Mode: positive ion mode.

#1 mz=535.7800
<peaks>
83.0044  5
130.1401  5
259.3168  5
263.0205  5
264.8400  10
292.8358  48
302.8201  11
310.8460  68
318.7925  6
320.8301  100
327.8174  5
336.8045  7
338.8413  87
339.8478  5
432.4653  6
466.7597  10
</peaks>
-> Likely inorganic or metal-containing ion. Eluted at 12.1 min.

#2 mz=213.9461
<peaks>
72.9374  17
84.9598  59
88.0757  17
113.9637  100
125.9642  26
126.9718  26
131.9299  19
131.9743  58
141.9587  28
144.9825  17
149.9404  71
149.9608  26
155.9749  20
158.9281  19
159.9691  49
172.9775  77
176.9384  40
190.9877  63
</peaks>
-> Likely inorganic or metal-containing ion. Eluted at 12.1 min.

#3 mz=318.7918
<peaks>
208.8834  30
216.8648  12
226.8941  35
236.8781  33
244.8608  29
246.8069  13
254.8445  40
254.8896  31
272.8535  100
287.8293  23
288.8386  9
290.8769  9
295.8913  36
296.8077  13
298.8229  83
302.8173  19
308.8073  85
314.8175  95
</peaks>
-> Likely inorganic or metal-containing ion. Eluted at 12.2 min.

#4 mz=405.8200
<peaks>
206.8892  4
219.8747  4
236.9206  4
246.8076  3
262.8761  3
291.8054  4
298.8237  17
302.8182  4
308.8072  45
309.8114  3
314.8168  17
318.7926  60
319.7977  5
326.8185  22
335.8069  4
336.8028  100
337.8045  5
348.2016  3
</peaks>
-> Likely inorganic or metal-containing ion. Eluted at 12.2 min.

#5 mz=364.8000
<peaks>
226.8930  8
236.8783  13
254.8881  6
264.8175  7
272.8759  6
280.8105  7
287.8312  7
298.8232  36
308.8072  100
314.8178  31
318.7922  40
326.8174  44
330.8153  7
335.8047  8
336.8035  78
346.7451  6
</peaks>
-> Likely inorganic or metal-containing ion. Eluted at 12.2 min.

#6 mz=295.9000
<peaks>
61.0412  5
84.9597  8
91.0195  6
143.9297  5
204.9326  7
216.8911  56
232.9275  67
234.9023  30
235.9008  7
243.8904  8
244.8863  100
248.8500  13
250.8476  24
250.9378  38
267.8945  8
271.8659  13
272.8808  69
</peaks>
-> Likely inorganic or metal-containing ion. Eluted at 12.3 min.

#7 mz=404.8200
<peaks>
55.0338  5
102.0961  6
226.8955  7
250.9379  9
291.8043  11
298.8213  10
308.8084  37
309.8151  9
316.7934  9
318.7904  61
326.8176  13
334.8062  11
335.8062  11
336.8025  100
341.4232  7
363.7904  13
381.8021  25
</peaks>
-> Likely inorganic or metal-containing ion. Eluted at 12.3 min.

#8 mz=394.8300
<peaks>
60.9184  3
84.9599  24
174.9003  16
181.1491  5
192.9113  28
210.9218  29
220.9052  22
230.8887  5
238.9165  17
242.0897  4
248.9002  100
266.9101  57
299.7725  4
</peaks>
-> Likely inorganic or metal-containing ion. Eluted at 12.3 min.

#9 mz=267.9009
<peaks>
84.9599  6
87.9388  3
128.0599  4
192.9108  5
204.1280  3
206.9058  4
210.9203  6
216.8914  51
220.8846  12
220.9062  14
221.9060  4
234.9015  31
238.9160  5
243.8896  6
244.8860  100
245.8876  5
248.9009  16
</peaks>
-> Likely inorganic or metal-containing ion. Eluted at 12.3 min.

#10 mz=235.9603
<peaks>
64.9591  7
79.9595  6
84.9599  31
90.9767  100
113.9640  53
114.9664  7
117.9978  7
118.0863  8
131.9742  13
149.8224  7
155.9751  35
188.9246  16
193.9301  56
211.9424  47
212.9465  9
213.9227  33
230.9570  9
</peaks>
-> Likely inorganic or metal-containing ion. Eluted at 12.4 min.

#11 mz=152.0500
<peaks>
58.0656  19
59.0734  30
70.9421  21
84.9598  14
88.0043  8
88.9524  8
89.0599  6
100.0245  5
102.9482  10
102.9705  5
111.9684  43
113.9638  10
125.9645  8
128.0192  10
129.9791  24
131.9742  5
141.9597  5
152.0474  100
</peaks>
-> No formula scored well. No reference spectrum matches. Eluted at 12.4 min.

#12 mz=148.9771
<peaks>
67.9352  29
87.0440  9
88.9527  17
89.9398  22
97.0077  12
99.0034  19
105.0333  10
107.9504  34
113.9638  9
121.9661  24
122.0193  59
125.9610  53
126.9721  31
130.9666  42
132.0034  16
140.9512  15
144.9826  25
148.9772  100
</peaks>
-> Likely inorganic or metal-containing ion. Eluted at 12.4 min.

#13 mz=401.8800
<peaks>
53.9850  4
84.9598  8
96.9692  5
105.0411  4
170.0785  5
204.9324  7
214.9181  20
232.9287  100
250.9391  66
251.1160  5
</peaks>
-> Likely inorganic or metal-containing ion. Eluted at 12.5 min.

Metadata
Mass spectrometer: Q Exactive
Sample metadata: method: C18 reversed-phase, positive mode, Q Exactive; run type: blank
Title: SEED - Hyperbaric
